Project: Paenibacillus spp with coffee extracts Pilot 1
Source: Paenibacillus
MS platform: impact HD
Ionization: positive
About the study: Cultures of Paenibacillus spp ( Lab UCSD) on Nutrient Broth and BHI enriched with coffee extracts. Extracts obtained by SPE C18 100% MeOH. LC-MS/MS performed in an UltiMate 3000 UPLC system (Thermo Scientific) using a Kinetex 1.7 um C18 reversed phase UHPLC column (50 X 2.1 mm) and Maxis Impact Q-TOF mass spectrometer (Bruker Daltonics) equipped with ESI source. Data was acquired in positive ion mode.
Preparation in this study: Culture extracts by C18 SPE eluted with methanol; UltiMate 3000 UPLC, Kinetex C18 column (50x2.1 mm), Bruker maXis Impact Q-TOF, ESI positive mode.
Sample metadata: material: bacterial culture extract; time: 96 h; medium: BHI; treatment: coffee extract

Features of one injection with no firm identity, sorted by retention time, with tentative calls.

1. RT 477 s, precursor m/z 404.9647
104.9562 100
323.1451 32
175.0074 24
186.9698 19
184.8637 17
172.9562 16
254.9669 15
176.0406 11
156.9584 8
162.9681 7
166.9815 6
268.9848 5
Reads as inorganic or metal-containing ion. (p = 0.80)

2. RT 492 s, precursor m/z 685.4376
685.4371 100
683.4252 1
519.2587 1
Composition C42H63NaO4P+; not identified further. This ion alone may not settle the call.

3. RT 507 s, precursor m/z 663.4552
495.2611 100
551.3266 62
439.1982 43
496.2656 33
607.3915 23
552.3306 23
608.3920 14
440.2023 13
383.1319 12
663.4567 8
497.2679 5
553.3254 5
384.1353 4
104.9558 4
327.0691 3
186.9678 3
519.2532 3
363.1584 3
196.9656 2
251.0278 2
Best ion formula, uncertain: C42H64O4P+. The call may need more than this one scan.

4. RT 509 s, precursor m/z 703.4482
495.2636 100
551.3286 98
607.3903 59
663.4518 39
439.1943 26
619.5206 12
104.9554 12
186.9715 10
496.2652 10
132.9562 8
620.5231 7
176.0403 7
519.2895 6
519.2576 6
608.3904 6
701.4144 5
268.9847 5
Best ion formula, uncertain: C42H65NaO5P+. (p = 0.87)

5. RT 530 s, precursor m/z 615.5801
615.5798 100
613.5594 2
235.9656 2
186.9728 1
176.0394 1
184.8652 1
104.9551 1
Reads as inorganic or metal-containing ion. (p = 0.65)

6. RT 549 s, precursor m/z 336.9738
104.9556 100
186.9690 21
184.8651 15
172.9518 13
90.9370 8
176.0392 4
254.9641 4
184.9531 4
Reads as inorganic or metal-containing ion. (p = 0.80)

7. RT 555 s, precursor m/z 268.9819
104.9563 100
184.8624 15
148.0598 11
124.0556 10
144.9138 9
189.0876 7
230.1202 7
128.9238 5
Reads as inorganic or metal-containing ion. (p = 0.80)

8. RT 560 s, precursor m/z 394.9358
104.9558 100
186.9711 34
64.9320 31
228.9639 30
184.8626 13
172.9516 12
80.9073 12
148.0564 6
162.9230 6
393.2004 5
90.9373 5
Reads as inorganic or metal-containing ion. (p = 0.65)

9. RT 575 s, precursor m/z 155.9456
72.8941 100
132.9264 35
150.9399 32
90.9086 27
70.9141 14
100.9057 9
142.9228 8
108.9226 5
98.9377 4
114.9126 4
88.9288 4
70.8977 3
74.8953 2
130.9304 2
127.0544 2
Reads as inorganic or metal-containing ion. (p = 0.80)

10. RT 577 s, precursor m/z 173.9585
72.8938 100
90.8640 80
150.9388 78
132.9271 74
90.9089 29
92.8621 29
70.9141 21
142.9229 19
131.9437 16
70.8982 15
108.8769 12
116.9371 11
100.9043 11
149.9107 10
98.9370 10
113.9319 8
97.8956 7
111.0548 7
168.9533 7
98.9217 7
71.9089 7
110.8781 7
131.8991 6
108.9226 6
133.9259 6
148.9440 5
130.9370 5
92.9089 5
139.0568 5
Reads as inorganic or metal-containing ion. (p = 0.80)

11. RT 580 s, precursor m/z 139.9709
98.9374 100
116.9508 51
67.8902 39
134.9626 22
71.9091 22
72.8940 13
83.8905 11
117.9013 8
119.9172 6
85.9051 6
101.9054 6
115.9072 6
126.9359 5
Reads as inorganic or metal-containing ion. (p = 0.80)

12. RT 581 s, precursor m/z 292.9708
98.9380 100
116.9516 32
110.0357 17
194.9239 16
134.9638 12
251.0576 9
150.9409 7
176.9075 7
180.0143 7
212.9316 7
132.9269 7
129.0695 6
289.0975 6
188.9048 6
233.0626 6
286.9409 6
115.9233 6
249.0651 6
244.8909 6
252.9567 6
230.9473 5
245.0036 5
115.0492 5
Reads as inorganic or metal-containing ion. (p = 0.80)

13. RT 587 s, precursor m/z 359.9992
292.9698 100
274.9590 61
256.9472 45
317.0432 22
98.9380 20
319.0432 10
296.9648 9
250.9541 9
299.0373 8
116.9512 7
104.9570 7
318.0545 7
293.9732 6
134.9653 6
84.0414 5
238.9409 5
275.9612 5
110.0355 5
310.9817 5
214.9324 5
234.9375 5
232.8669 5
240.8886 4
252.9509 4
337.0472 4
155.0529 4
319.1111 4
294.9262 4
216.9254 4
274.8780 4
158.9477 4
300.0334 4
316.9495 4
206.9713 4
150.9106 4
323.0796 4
Reads as inorganic or metal-containing ion. (p = 0.80)

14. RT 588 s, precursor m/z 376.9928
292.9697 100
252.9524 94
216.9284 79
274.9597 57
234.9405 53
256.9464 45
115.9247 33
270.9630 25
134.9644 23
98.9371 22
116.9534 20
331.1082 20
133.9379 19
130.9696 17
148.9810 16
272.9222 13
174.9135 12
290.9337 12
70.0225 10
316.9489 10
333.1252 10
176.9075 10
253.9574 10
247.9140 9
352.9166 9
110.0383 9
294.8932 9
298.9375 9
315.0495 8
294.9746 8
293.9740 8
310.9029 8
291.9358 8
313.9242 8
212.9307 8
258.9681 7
Reads as inorganic or metal-containing ion. (p = 0.80)
